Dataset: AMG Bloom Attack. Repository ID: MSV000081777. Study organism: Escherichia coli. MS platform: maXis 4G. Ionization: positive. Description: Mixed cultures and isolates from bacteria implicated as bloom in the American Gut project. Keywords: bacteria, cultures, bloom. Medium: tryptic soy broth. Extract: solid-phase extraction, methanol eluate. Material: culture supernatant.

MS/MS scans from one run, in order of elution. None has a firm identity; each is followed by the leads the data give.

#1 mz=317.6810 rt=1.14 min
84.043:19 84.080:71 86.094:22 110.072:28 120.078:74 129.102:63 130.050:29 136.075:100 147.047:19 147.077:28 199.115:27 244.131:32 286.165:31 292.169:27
Small ions: 84.080 C5H10N+.

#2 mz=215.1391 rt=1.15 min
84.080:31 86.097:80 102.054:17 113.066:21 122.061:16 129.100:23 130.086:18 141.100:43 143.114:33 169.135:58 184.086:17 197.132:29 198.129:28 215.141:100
Losses from the precursor: C5H7NO3 to 86.097. Small ions: 102.054 C4H8NO2+, 86.097 C5H12N+, 84.080 C5H10N+.

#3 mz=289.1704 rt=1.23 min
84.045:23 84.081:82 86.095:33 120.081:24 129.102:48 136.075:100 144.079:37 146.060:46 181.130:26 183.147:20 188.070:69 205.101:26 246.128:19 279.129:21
Small ions: 120.081 C8H10N+, 86.095 C5H12N+, 84.081 C5H10N+, 84.045 C4H6NO+.

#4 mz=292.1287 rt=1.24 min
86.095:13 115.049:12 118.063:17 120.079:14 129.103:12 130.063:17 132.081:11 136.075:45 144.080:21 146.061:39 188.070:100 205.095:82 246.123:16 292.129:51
Likely NC(CO)C(=O)NC(Cc1c[nH]c2ccccc12)C(=O)O or a close isomer (C14H17N3O4, [M+H]+). Likely class: Carboxylic acids and derivatives. (p = 0.73).
Peaks: 86.095 C5H12N+; 115.049 C4H7N2O2+; 118.063 C8H8N+; 120.079 C8H10N+; 129.103 C6H13N2O+; 130.063 C9H8N+; 132.081 C9H10N+; 136.075 C8H10NO+; 144.080 C10H10N+; 146.061 C9H8NO+; 188.070 C11H10NO2+; 205.095 C11H13N2O2+ loss of C3H5NO2; 246.123 C13H16N3O2+ loss of CH2O2; 292.129 C14H18N3O4+ precursor
Structure candidates for C14H17N3O4 [M+H]+, most likely first: NC(CO)C(=O)NC(Cc1c[nH]c2ccccc12)C(=O)O (0.73); NC(COC(=O)C(N)Cc1c[nH]c2ccccc12)C(=O)O (0.04); not listed (0.23)

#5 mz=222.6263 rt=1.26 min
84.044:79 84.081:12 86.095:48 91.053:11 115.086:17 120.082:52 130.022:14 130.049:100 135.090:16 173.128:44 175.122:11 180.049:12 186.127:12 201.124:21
Not annotated.

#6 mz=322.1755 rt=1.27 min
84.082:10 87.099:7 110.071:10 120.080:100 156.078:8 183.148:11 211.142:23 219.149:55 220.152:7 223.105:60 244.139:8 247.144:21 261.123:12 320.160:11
Tentatively Val-Phe-Gly, CC(C)C(N)C(=O)NC(Cc1ccccc1)C(=O)NCC(=O)O or a related isomer (C16H23N3O4, [M+H]+). (p = 0.63).
Peaks: 84.082 C5H10N+; 110.071 C5H8N3+; 120.080 C8H10N+; 183.148 C10H19N2O+; 211.142 C11H19N2O2+; 219.149 C13H19N2O+; 223.105 C11H15N2O3+ loss of C5H9NO; 247.144 C14H19N2O2+ loss of C2H5NO2; 261.123 C14H17N2O3+ loss of C2H7NO
Structure candidates for C16H23N3O4 [M+H]+, most likely first: Val-Phe-Gly, CC(C)C(N)C(=O)NC(Cc1ccccc1)C(=O)NCC(=O)O (0.63); Phe-Val-Gly, CC(C)C(NC(=O)C(N)Cc1ccccc1)C(=O)NCC(=O)O (0.07); not listed (0.30)

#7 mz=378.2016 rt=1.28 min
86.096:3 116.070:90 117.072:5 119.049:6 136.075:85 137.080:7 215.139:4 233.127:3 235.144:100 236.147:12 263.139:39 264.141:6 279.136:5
Tentatively Tyr-Val-Pro, CC(C)C(NC(=O)C(N)Cc1ccc(O)cc1)C(=O)N1CCCC1C(=O)O or a related isomer (C19H27N3O5, [M+H]+). Likely class: Carboxylic acids and derivatives. (p = 0.52).
Peaks: 116.070 C5H10NO2+; 119.049 C8H7O+; 136.075 C8H10NO+; 235.144 C13H19N2O2+; 263.139 C14H19N2O3+
Structure candidates for C19H27N3O5 [M+H]+, most likely first: Val-Tyr-Pro, CC(C)C(N)C(=O)NC(Cc1ccc(O)cc1)C(=O)N1CCCC1C(=O)O (0.27); Tyr-Val-Pro, CC(C)C(NC(=O)C(N)Cc1ccc(O)cc1)C(=O)N1CCCC1C(=O)O (0.20); not listed (0.53)

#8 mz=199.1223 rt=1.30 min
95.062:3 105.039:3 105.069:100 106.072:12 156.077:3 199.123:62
The ion is C13H15N2+. This scan alone may not settle the call. (p = 0.97).
Peaks: 105.069 C8H9+ loss of C5H6N2; 199.123 C13H15N2+ precursor
Structure candidates, most likely first: 1-[(3-methylphenyl)methyl]pyridin-1-ium-2-amine, Cc1cccc(C[n+]2ccccc2N)c1 as [M]+ (0.40); 1-[(3-methylphenyl)methyl]pyridin-4-imine, Cc1cccc(Cn2ccc(=N)cc2)c1 as [M+H]+ (0.11); 1-[(2-methylphenyl)methyl]pyridin-4-imine, Cc1ccccc1Cn1ccc(=N)cc1 as [M+H]+ (0.07); not listed (0.42)

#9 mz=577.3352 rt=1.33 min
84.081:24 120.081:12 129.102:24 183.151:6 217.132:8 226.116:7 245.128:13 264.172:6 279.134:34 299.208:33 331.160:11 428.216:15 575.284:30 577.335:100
Likely formula C28H44N6O7 ([M+H]+, ion C28H45N6O7+). (p = 0.79).
Peaks: 84.081 C5H10N+; 120.081 C8H10N+; 129.102 C6H13N2O+; 217.132 C13H17N2O+; 245.128 C14H17N2O2+; 331.160 C13H23N4O6+; 577.335 C28H45N6O7+ precursor

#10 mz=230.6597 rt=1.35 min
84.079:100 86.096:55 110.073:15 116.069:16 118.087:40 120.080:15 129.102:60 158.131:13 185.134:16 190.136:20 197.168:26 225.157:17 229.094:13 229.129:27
Unknown.

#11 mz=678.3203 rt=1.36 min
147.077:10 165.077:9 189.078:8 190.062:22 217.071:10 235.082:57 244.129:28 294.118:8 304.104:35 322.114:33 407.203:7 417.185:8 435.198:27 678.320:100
Tentative composition C29H44N9O10+. (p = 0.84).
Peaks: 147.077 C5H11N2O3+; 678.320 C29H44N9O10+ precursor

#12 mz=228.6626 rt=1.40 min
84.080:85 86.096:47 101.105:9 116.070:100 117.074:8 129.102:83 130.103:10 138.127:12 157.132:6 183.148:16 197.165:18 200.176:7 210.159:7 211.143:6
Unassigned.

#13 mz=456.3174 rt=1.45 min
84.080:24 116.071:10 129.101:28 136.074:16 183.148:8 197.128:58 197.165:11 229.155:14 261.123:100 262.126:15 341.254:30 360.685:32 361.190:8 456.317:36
Likely formula C22H41N5O5 ([M+H]+, ion C22H42N5O5+). (p = 0.80).
Peaks: 84.080 C5H10N+; 116.071 C5H10NO2+; 129.101 C6H13N2O+; 136.074 C8H10NO+; 183.148 C10H19N2O+; 197.128 C10H17N2O2+; 197.165 C11H21N2O+; 229.155 C11H21N2O3+; 341.254 C17H33N4O3+; 456.317 C22H42N5O5+ precursor

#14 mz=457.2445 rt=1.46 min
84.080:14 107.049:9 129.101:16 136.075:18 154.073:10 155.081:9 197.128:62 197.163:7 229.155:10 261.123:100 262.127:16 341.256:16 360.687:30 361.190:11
Tentatively Mabetailiamide, CC(C)C1NC(=O)C2CCCN2C(=O)C(Cc2ccc(O)cc2)NC(=O)C2CCCN2C1=O or a related isomer (C24H32N4O5, [M+H]+). Likely class: Carboxylic acids and derivatives. (p = 0.54).
Peaks: 84.080 C5H10N+; 107.049 C7H7O+; 129.101 C6H13N2O+; 136.075 C8H10NO+; 155.081 C7H11N2O2+; 197.128 C10H17N2O2+; 197.163 C11H21N2O+; 229.155 C11H21N2O3+; 261.123 C14H17N2O3+; 341.256 C22H33N2O+; 361.190 C23H25N2O2+ loss of CH8N2O3
Structure candidates for C24H32N4O5 [M+H]+, most likely first: Mabetailiamide, CC(C)C1NC(=O)C2CCCN2C(=O)C(Cc2ccc(O)cc2)NC(=O)C2CCCN2C1=O (0.54); not listed (0.46)

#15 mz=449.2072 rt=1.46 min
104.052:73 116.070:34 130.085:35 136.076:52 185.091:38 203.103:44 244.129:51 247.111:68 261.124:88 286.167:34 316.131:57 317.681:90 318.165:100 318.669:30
Tentative composition C18H33N4O7S+. This scan alone may not settle the call. (p = 0.70).
Peaks: 104.052 C4H10NS+; 116.070 C5H10NO2+; 130.085 C6H12NO2+; 136.076 C8H10NO+; 185.091 C8H13N2O3+; 203.103 C8H15N2O4+; 244.129 C10H18N3O4+; 247.111 C10H19N2O3S+; 261.124 C11H21N2O3S+
Structure candidates for C18H32N4O7S [M+H]+, most likely first: CSCCC(NC(=O)C(NC(=O)C(N)C(C)O)C(C)O)C(=O)N1CCCC1C(=O)O (0.24); not listed (0.76)

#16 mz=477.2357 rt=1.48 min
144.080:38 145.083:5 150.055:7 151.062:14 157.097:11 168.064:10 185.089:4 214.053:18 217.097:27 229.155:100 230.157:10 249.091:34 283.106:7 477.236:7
Likely formula C20H36N4O7S ([M+H]+, ion C20H37N4O7S+). Likely class: Polypeptides. This scan alone may not settle the call. (p = 0.86).
Peaks: 144.080 C10H10N+; 150.055 C8H8NO2+; 157.097 C7H13N2O2+; 168.064 C8H10NO3+; 214.053 C9H12NO3S+; 217.097 C12H13N2O2+; 229.155 C11H21N2O3+; 283.106 C8H19N4O5S+; 477.236 C20H37N4O7S+ precursor
Structure candidates for C20H36N4O7S [M+H]+, most likely first: CCC(C)C(NC(=O)C1CCCN1C(=O)C(CCS(C)=O)NC(=O)C(N)C(C)O)C(=O)O (in silico) (0.07); CC(C)CC(NC(=O)C1CCCN1C(=O)C(CCS(C)=O)NC(=O)C(N)C(C)O)C(=O)O (in silico) (0.03); not listed (0.90)

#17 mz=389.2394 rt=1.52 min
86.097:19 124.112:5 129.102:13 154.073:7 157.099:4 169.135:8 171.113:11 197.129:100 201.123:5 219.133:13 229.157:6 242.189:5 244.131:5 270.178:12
Tentative composition C17H33N4O6+. (p = 0.57).
Peaks: 86.097 C5H12N+; 124.112 C8H14N+; 129.102 C6H13N2O+; 169.135 C9H17N2O+; 171.113 C8H15N2O2+; 197.129 C10H17N2O2+; 201.123 C9H17N2O3+; 219.133 C9H19N2O4+; 244.131 C15H18NO2+; 270.178 C13H24N3O3+
Structure candidates for C17H32N4O6 [M+H]+, most likely first: CC(C)CC(N)C(=O)NCC(=O)NC(C(=O)NC(C(=O)O)C(C)O)C(C)C (in silico) (0.06); CC(N)C(=O)NC(C(=O)NC(C(=O)NC(C(=O)O)C(C)O)C(C)C)C(C)C (0.04); CCC(C)C(N)C(=O)NCC(=O)NC(C(=O)NC(C(=O)O)C(C)O)C(C)C (in silico) (0.03); not listed (0.87)

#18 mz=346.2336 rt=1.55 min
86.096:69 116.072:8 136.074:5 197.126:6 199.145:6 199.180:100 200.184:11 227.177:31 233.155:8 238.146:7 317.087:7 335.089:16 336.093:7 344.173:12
Likely formula C16H31N3O5 ([M+H]+, ion C16H32N3O5+). This scan alone may not settle the call. (p = 0.92).
Peaks: 86.096 C5H12N+; 136.074 C8H10NO+; 199.145 C10H19N2O2+; 199.180 C11H23N2O+; 227.177 C12H23N2O2+; 233.155 C15H21O2+

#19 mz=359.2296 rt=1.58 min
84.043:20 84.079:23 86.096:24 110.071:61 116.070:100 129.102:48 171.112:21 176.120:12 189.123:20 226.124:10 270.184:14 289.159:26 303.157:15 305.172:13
Tentative composition C16H31N4O5+. This spectrum alone may not be enough to confirm it. (p = 0.59).
Peaks: 84.043 C4H6NO+; 84.079 C5H10N+; 86.096 C5H12N+; 110.071 C5H8N3+; 116.070 C5H10NO2+; 129.102 C6H13N2O+; 171.112 C8H15N2O2+; 189.123 C8H17N2O3+; 226.124 C15H16NO+

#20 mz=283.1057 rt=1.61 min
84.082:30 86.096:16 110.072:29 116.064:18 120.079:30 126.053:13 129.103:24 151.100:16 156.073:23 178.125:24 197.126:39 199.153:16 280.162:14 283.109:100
Small ions: 86.096 C5H12N+, 84.082 C5H10N+.

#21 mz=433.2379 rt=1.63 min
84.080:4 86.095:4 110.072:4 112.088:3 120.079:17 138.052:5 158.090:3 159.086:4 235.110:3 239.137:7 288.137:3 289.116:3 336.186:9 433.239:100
Small ions: 86.095 C5H12N+, 84.080 C5H10N+.

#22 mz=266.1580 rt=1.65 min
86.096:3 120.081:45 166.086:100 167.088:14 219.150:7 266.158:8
Tentative composition C14H21N2O3+. The selected precursor is its M+1 isotope peak. (p = 0.80)

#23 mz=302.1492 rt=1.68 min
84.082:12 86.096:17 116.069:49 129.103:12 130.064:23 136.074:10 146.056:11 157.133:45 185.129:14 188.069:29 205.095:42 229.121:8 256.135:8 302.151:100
Tentative composition C16H20N3O3+. This scan alone may not settle the call. (p = 0.87).
Peaks: 84.082 C5H10N+; 86.096 C5H12N+; 116.069 C5H10NO2+; 129.103 C6H13N2O+; 130.064 C9H8N+; 136.074 C8H10NO+; 146.056 C4H8N3O3+; 188.069 C11H10NO2+; 205.095 C11H13N2O2+ loss of C5H7NO; 229.121 C15H17O2+ loss of CH3N3O; 302.151 C16H20N3O3+ precursor
Structure candidates for C16H19N3O3 [M+H]+, most likely first: prolyltryptophan, O=C(O)C(Cc1c[nH]c2ccccc12)NC(=O)C1CCCN1 (0.15); not listed (0.85)

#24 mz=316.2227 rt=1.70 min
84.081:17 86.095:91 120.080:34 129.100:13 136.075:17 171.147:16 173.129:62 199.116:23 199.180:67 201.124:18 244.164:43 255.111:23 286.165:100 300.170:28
Likely formula C15H29N3O4 ([M+H]+, ion C15H30N3O4+). (p = 0.97).
Peaks: 84.081 C5H10N+; 86.095 C5H12N+; 120.080 C8H10N+; 129.100 C6H13N2O+; 136.075 C8H10NO+; 171.147 C9H19N2O+; 173.129 C8H17N2O2+; 199.180 C11H23N2O+; 201.124 C9H17N2O3+; 244.164 C11H22N3O3+ loss of C4H8O

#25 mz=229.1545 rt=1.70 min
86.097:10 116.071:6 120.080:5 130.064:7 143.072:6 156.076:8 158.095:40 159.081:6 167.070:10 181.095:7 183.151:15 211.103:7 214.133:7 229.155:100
Tentative composition C11H21N2O3+. This scan alone may not settle the call.

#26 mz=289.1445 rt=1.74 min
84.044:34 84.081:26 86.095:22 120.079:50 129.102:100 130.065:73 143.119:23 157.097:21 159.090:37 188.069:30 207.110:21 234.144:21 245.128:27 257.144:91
Small ions: 143.119 C7H15N2O+, 130.065 C9H8N+, 86.095 C5H12N+, 84.081 C5H10N+, 84.044 C4H6NO+.

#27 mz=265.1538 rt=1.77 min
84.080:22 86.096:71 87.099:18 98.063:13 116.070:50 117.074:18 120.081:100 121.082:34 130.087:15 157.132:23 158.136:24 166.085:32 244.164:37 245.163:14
Likely formula C14H20N2O3 ([M+H]+, ion C14H21N2O3+). Likely class: Carboxylic acids and derivatives. (p = 0.84).
Peaks: 84.080 C5H10N+; 86.096 C5H12N+; 116.070 C5H10NO2+; 120.081 C8H10N+; 130.087 C6H12NO2+; 157.132 C8H17N2O+; 166.085 C9H12NO2+ loss of C5H9NO

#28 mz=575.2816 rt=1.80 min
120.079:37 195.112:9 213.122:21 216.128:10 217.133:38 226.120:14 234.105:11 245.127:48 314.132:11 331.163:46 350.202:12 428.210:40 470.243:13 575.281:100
Likely NC(=O)CCC(NC(=O)C1CCCN1C(=O)C1CCCN1C(=O)C(N)Cc1ccccc1)C(=O)NC(CO)C(=O)O or a close isomer (C27H38N6O8, [M+H]+). Likely class: Polypeptides. (p = 0.74).
Peaks: 120.079 C8H10N+; 195.112 C10H15N2O2+; 213.122 C10H17N2O3+; 217.133 C13H17N2O+; 245.127 C14H17N2O2+; 350.202 C13H28N5O6+; 470.243 C24H32N5O5+; 575.281 C27H39N6O8+ precursor
Structure candidates for C27H38N6O8 [M+H]+, most likely first: NC(=O)CCC(NC(=O)C1CCCN1C(=O)C1CCCN1C(=O)C(N)Cc1ccccc1)C(=O)NC(CO)C(=O)O (0.74); not listed (0.26)

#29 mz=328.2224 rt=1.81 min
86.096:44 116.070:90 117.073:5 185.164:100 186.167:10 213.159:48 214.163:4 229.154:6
Tentatively Ile-Val-Pro, CCC(C)C(N)C(=O)NC(C(=O)N1CCCC1C(=O)O)C(C)C or a related isomer (C16H29N3O4, [M+H]+). Likely class: Carboxylic acids and derivatives. (p = 0.52).
Peaks: 86.096 C5H12N+; 116.070 C5H10NO2+; 185.164 C10H21N2O+; 213.159 C11H21N2O2+; 229.154 C11H21N2O3+ loss of C5H9NO
Structure candidates for C16H29N3O4 [M+H]+, most likely first: Val-Leu-Pro, CC(C)CC(NC(=O)C(N)C(C)C)C(=O)N1CCCC1C(=O)O (0.29); Val-Ile-Pro, CCC(C)C(NC(=O)C(N)C(C)C)C(=O)N1CCCC1C(=O)O (0.14); Ile-Val-Pro, CCC(C)C(N)C(=O)NC(C(=O)N1CCCC1C(=O)O)C(C)C (0.06); Leu-Val-Pro, CC(C)CC(N)C(=O)NC(C(=O)N1CCCC1C(=O)O)C(C)C (0.05); not listed (0.46)
